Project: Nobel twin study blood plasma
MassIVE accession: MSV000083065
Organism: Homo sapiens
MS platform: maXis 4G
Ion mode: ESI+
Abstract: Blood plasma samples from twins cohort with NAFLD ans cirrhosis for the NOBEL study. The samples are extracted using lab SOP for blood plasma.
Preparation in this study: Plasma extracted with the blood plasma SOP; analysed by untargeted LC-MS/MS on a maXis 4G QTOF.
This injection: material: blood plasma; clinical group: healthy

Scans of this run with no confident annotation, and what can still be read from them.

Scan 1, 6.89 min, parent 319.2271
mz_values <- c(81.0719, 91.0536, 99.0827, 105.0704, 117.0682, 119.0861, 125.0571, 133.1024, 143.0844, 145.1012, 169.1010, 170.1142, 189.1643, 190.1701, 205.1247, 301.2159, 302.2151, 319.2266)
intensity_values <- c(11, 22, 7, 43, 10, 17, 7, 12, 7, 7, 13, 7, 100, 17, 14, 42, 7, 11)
ann <- c(NA, "C7H7+", NA, "C8H9+", NA, "C9H11+", NA, NA, NA, "C11H13+", "C13H13+", NA, "C14H21+", NA, NA, "C20H29O2+", NA, "C20H31O3+ precursor")
Result: A weak lead: FA 20:5;O, C20H30O3, [M+H]+.

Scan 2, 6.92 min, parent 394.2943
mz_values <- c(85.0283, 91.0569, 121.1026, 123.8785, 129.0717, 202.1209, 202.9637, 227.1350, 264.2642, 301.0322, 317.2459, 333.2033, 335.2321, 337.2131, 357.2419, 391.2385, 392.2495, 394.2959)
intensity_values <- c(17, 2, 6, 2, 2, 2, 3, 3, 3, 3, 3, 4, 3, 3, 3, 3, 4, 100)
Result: Tentative composition C23H40NO4+. A better scan would help confirm this.

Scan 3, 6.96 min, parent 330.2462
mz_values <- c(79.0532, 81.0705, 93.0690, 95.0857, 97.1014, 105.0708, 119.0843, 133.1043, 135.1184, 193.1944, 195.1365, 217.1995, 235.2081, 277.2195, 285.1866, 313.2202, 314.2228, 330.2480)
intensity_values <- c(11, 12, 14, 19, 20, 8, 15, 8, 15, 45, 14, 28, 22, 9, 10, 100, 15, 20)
ann <- c(NA, "C6H9+", "C7H9+", "C7H11+", "C7H13+", "C8H9+", NA, "C7H17S+", NA, "C14H25+", NA, NA, NA, "C15H33O2S+", NA, "C18H33O2S+", NA, "C18H36NO2S+ precursor")
Result: Tentative composition C18H36NO2S+.

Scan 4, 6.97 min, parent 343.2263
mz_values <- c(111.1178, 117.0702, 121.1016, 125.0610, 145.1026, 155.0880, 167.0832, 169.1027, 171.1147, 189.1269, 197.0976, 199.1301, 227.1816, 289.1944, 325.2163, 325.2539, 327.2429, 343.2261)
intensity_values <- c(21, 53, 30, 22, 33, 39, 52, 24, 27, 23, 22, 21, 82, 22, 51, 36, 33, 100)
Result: Tentative composition C22H31O3+.

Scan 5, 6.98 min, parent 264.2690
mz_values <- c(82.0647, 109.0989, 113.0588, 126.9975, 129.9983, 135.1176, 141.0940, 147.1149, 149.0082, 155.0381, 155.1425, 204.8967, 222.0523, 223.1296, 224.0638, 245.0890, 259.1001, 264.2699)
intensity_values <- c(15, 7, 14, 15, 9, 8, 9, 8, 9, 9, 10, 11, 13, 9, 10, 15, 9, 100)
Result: Tentative composition C18H34N+. A better scan would help confirm this.

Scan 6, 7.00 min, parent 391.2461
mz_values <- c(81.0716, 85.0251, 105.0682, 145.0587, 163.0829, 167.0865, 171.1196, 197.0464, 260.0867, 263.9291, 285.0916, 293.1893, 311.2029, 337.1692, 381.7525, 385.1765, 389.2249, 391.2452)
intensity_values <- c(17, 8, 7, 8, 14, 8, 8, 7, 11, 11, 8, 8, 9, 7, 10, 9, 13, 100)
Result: Tentative composition C21H36NaO5+. A better scan would help confirm this.

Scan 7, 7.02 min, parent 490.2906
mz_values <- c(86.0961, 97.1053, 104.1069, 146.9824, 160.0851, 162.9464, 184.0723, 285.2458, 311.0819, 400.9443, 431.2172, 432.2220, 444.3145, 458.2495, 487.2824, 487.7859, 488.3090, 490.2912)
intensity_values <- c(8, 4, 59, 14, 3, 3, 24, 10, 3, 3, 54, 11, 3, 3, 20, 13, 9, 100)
ann <- c("C5H12N+", NA, "C5H14NO+", "C2H5NaO4P+", NA, NA, NA, "C20H31N+•", NA, NA, "C19H37NaO7P+", NA, NA, NA, NA, NA, NA, "C22H46NNaO7P+ precursor")
Result: A weak lead: LPC 14:0, C22H46NO7P, [M+Na]+.

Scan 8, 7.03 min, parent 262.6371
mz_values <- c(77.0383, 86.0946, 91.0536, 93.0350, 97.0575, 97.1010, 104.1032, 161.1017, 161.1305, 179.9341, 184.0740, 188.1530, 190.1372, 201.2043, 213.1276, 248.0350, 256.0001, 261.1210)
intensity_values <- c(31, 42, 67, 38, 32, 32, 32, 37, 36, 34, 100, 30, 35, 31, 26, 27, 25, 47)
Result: No annotation.

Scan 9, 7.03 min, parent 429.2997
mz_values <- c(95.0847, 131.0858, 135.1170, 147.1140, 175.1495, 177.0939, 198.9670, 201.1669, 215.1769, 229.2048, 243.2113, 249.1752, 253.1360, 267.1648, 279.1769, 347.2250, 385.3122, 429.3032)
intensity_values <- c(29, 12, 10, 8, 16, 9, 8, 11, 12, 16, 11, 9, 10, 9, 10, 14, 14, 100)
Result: By mass alone: 135.1170 C10H15+, 131.0858 C10H11+.

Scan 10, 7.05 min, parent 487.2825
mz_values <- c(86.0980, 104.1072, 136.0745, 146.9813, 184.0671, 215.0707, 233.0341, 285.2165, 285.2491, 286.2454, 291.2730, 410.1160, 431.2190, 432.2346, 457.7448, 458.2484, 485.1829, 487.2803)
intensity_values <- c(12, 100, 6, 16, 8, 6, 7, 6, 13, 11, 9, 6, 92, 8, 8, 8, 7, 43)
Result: Precursor loses C4H8 to 431.2190. By mass alone: 104.1072 C5H14NO+.

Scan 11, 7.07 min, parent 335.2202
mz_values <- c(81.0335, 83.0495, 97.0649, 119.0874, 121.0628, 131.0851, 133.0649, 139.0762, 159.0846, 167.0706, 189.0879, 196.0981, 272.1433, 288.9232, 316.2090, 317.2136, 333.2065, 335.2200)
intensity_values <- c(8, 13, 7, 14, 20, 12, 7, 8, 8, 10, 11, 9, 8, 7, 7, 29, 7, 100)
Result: Tentative composition C18H32NaO4+. A better scan would help confirm this.

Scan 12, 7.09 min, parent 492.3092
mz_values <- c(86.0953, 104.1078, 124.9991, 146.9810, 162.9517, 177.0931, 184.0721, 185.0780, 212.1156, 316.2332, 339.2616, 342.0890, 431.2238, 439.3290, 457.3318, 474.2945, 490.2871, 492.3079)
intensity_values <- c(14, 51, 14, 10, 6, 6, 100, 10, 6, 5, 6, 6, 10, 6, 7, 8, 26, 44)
ann <- c(NA, "C5H14NO+", "C2H6O4P+", NA, NA, NA, NA, NA, NA, NA, NA, NA, NA, NA, NA, NA, NA, "C24H47NO7P+ precursor")
Result: Probably LPC 16:2, C24H46NO7P, as [M+H]+.

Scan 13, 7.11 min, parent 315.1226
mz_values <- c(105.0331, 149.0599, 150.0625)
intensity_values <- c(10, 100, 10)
ann <- c("C7H5O+ benzoyl", "C9H9O2+", NA)
Result: Likely Diethylene glycol dibenzoate, O=C(OCCOCCOC(=O)c1ccccc1)c1ccccc1 (C18H18O5, [M+H]+).
Candidates for C18H18O5 [M+H]+, with the chance of each: Diethylene glycol dibenzoate, O=C(OCCOCCOC(=O)c1ccccc1)c1ccccc1, p=84% | other, p=16%

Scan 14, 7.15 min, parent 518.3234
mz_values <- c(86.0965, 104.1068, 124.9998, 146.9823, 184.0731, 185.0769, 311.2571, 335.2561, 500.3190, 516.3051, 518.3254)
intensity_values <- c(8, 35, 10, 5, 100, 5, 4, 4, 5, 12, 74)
ann <- c("C5H12N+", "C5H14NO+", "C2H6O4P+", NA, NA, NA, NA, NA, NA, NA, "C26H49NO7P+ precursor")
Result: Ion C26H49NO7P+, likely [M+H]+ of C26H48NO7P; structure open. Likely class: Glycerophospholipids.

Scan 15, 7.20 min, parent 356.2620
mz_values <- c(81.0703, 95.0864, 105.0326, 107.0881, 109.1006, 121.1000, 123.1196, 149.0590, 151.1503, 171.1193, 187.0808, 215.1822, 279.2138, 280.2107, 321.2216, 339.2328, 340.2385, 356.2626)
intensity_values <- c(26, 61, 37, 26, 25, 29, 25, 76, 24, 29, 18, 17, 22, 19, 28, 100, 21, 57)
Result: Tentative composition C20H38NO2S+. A better scan would help confirm this.

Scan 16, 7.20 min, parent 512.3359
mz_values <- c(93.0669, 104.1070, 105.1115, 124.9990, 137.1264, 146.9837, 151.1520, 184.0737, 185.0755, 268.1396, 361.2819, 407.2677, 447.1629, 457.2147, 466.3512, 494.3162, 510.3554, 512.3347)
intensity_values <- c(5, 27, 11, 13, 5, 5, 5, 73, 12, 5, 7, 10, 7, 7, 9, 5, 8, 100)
ann <- c(NA, "C5H14NO+", NA, "C2H6O4P+", NA, "C4H4O4P+", NA, NA, NA, NA, NA, NA, NA, NA, NA, NA, NA, "C24H51NO8P+ precursor")
Result: Ion C24H51NO8P+, likely [M+H]+ of C24H50NO8P; structure open. A better scan would help confirm this.

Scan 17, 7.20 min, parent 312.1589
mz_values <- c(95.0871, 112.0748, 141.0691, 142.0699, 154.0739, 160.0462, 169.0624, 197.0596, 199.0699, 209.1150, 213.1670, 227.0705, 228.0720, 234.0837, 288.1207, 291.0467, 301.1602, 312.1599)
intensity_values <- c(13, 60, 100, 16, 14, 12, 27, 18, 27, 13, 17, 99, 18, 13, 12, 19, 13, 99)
ann <- c(NA, "C6H10NO+", "C11H9+", NA, NA, NA, NA, "C13H9O2+", NA, NA, NA, "C14H11O3+", NA, NA, NA, NA, NA, "C19H22NO3+ precursor")
Result: Likely Piperettine, O=C(C=CC=CC=Cc1ccc2c(c1)OCO2)N1CCCCC1 (C19H21NO3, [M+H]+).
Candidates for C19H21NO3 [M+H]+, with the chance of each: Piperettine, O=C(C=CC=CC=Cc1ccc2c(c1)OCO2)N1CCCCC1, p=70% | other, p=30%

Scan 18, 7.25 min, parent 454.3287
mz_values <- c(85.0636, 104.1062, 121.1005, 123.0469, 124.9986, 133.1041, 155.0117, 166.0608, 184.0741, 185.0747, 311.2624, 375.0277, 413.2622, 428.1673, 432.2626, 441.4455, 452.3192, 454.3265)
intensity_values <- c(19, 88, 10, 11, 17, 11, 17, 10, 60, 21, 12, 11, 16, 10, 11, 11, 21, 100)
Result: Ion C22H49NO6P+, likely [M+H]+ of C22H48NO6P; structure open.

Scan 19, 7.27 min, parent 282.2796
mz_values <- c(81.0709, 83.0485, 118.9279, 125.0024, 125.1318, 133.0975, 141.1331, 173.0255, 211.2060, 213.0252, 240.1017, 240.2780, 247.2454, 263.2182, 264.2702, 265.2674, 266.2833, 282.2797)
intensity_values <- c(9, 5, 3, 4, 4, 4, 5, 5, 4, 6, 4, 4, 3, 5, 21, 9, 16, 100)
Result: Tentative composition C18H36NO+.

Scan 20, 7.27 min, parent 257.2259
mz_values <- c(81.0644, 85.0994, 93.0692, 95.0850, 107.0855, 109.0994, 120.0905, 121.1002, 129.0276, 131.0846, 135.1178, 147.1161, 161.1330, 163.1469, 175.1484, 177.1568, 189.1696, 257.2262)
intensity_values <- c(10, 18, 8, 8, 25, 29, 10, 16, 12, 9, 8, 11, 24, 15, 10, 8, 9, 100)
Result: Tentative composition C19H29+.

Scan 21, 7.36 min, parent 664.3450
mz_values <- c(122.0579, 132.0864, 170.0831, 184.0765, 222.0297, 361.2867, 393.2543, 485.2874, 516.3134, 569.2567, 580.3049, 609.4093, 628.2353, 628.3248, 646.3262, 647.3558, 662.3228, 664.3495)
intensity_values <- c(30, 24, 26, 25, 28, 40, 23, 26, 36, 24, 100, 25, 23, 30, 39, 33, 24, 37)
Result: Tentative composition C31H55NO12P+. A better scan would help confirm this.

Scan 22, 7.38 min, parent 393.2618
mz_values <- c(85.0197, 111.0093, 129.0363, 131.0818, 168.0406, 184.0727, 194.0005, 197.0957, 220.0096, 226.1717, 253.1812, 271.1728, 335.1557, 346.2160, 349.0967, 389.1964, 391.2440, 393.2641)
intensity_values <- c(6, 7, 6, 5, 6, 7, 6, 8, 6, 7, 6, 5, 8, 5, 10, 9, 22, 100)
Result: By mass alone: 168.0406 C6H6N3O3+, 131.0818 C5H11N2O2+.

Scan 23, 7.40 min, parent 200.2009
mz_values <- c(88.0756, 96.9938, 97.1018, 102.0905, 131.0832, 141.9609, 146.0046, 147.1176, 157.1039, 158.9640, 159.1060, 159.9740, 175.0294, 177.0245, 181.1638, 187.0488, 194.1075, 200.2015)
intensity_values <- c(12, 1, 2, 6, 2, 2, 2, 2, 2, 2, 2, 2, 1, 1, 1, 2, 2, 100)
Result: Ion C12H26NO+, likely [M+H]+ of C12H25NO; structure open.

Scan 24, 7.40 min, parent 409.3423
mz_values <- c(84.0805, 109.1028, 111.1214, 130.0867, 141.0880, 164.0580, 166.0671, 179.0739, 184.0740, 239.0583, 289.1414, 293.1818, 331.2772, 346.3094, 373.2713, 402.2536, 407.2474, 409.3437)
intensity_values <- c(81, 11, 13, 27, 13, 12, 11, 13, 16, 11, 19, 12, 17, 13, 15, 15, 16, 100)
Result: A weak lead: FA 18:2 amide of lysine, C24H44N2O3, [M+H]+.

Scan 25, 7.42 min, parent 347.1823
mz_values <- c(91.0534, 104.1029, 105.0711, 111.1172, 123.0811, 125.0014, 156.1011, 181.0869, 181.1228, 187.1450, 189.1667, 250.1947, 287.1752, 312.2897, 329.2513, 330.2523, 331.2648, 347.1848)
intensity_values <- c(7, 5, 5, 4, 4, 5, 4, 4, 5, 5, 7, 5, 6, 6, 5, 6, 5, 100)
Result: Tentative composition C18H28NaO5+. This ion alone may not settle the call.
